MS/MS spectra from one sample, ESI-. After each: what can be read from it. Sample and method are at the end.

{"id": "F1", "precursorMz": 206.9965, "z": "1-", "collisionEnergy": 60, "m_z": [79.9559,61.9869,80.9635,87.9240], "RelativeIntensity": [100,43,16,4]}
Best ion formula, uncertain: C6H7O6S-. Elutes at 156 s.

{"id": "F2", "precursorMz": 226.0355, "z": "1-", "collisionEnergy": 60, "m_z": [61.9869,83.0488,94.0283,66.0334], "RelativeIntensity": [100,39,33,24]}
Reads as inorganic or metal-containing ion. This scan alone may not settle the call. (p = 0.78). Elutes at 165 s.

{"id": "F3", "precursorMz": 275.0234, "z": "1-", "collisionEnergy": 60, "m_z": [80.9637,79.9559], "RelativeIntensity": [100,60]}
Best ion formula, uncertain: C10H11O7S-. This scan alone may not settle the call. Much of the strong signal is not assigned to this ion. Elutes at 160 s.

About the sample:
Organism: Rattus norvegicus
Mass spectrometer: Thermo Q Exactive Orbitrap
Preparation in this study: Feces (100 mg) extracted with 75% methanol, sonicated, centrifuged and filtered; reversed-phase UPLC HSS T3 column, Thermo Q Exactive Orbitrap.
Sample: material: feces; time: 2 weeks; health: CCl4-induced liver fibrosis; treatment: normal saline (CCl4 model control); chromatography: Reversed phase; ACQUITY UPLC HSS T3 (100 x 2.1mm, 1.8um)
Project: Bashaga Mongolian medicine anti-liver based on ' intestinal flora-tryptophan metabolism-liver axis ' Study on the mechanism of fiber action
